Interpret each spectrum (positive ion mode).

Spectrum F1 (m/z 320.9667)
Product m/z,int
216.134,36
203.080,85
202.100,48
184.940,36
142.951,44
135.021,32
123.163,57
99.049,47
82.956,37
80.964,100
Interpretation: Reads as inorganic or metal-containing ion. A better scan would help confirm this. Retention time: 556 s.

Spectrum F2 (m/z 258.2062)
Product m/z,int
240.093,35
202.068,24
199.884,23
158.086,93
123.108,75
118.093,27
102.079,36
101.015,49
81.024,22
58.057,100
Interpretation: Best ion formula, uncertain: C14H28NO3+. Much of the strong signal is not assigned to this ion. Retention time: 556 s.

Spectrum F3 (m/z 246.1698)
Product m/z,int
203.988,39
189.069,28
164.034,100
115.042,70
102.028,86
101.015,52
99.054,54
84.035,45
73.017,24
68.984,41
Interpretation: Best ion formula, uncertain: C12H24NO4+. Much of the strong signal is not assigned to this ion. Retention time: 556 s.

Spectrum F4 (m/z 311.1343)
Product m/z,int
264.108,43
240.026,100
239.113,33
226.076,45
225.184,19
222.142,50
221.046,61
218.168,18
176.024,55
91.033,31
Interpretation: Reads as siloxane background ion. A better scan would help confirm this. Retention time: 556 s.

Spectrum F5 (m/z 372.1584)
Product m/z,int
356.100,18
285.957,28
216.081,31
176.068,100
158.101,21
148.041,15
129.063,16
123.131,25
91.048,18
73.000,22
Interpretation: Ion formula C19H23ClN5O+; adduct and structure open. A better scan would help confirm this. Retention time: 556 s.

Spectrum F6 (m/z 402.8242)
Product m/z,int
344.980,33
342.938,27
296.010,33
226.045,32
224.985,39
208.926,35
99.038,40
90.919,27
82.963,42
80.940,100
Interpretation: Reads as inorganic or metal-containing ion. A better scan would help confirm this. Retention time: 556 s.

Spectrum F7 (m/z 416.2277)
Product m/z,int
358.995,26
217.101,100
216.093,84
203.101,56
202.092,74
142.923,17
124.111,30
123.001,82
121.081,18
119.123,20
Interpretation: Ion formula C20H34NO8+; adduct and structure open. A better scan would help confirm this. Much of the strong signal is not assigned to this ion. Retention time: 557 s.

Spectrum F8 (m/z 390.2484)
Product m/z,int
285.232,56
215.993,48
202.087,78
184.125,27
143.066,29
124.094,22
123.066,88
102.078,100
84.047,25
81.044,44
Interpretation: No formula scored well. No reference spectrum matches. Retention time: 557 s.

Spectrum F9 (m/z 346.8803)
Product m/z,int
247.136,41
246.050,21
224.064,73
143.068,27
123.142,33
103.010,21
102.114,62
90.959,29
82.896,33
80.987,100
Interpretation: Reads as inorganic or metal-containing ion. A better scan would help confirm this. Retention time: 557 s.

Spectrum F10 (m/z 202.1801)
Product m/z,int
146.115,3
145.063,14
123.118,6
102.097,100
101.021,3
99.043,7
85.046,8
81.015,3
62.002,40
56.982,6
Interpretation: Best ion formula, uncertain: C11H24NO2+. Retention time: 557 s.

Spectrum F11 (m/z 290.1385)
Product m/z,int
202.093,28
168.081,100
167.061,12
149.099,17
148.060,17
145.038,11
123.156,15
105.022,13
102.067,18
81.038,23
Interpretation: Likely formula C16H19NO4 ([M+H]+, ion C16H20NO4+). Retention time: 558 s.
Annotated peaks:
- 148.060 = C5H10NO4+
- 168.081 = C12H10N+

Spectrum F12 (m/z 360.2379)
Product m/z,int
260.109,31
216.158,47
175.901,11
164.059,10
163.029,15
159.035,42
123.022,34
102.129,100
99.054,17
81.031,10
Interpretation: Best ion formula, uncertain: C18H34NO6+. A better scan would help confirm this. Retention time: 558 s.

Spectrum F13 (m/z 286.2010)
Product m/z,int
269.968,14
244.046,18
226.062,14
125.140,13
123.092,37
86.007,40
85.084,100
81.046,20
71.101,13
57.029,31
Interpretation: Best ion formula, uncertain: C15H28NO4+. A better scan would help confirm this. Much of the strong signal is not assigned to this ion. Retention time: 558 s.

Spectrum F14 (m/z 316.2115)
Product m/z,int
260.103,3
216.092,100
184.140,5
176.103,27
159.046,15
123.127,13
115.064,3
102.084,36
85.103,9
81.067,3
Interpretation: Best ion formula, uncertain: C16H30NO5+. A better scan would help confirm this. Much of the strong signal is not assigned to this ion. Retention time: 559 s.

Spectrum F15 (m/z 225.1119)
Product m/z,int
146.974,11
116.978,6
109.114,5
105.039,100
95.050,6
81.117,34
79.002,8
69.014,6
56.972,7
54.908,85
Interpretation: Ion formula C12H17O4+; adduct and structure open. A better scan would help confirm this. Much of the strong signal is not assigned to this ion. Retention time: 559 s.

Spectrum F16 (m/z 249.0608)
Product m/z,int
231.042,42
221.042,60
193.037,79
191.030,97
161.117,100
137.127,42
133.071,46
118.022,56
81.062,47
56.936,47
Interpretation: No formula scored well. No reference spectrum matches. Retention time: 559 s.

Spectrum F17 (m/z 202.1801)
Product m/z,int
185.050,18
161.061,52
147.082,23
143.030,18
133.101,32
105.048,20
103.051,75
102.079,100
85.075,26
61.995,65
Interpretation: Best ion formula, uncertain: C11H24NO2+. Much of the strong signal is not assigned to this ion. Retention time: 559 s.

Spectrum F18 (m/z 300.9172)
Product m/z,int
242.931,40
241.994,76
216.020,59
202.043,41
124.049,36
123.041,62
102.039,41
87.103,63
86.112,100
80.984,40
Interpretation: No formula scored well. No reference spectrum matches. Retention time: 559 s.

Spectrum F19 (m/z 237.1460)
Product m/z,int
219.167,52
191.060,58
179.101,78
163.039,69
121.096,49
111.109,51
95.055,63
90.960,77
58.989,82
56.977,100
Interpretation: No formula scored well. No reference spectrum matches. Retention time: 560 s.

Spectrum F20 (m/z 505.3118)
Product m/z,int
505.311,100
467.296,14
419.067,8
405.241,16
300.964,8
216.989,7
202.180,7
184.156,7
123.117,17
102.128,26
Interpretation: No formula scored well. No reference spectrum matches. Retention time: 560 s.

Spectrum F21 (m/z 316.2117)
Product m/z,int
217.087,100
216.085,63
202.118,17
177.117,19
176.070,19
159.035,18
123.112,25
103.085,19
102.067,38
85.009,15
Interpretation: Best ion formula, uncertain: C16H30NO5+. Much of the strong signal is not assigned to this ion. Retention time: 560 s.

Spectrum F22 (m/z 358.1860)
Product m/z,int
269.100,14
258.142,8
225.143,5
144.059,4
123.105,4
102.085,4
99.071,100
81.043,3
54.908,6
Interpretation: Best ion formula, uncertain: C17H28NO7+. A better scan would help confirm this. Much of the strong signal is not assigned to this ion. Retention time: 560 s.

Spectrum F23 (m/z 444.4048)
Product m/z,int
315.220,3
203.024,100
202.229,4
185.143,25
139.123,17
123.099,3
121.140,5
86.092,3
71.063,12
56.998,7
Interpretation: Best ion formula, uncertain: C26H54NO4+. Much of the strong signal is not assigned to this ion. Retention time: 560 s.

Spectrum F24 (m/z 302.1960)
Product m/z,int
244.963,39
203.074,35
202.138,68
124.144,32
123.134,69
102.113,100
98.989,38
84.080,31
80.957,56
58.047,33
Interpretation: Best ion formula, uncertain: C15H28NO5+. Much of the strong signal is not assigned to this ion. Retention time: 560 s.

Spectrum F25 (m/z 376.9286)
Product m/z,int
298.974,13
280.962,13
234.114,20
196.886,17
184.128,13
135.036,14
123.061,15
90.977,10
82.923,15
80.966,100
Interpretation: Reads as inorganic or metal-containing ion. A better scan would help confirm this. Retention time: 560 s.

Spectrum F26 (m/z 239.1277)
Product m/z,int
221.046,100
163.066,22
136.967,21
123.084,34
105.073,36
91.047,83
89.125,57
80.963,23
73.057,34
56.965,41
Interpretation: No formula scored well. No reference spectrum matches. Retention time: 561 s.

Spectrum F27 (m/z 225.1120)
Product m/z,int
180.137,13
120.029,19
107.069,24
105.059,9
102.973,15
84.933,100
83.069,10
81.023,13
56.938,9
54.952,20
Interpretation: Ion formula C12H17O4+; adduct and structure open. A better scan would help confirm this. Much of the strong signal is not assigned to this ion. Retention time: 561 s.

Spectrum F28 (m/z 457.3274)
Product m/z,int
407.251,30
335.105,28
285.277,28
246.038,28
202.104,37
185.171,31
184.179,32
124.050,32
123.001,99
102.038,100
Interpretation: No formula scored well. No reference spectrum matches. Retention time: 561 s.

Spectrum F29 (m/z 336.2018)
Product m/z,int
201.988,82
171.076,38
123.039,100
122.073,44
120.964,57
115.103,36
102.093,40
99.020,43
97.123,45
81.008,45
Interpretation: No formula scored well. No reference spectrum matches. Retention time: 561 s.

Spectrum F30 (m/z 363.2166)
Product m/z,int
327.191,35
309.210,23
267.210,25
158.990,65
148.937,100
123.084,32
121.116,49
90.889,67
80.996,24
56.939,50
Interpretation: Best ion formula, uncertain: C21H31O5+. Much of the strong signal is not assigned to this ion. Retention time: 561 s.

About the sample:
Source: Homo sapiens
MS platform: Orbitrap Eclipse
Material: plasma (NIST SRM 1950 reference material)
Method: MS/MS in quadrupole linear ion trap
Project: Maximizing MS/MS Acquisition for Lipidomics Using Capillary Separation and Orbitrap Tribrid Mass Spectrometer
Keywords: lipidomics, nanoLC, tribrid instrument
MassIVE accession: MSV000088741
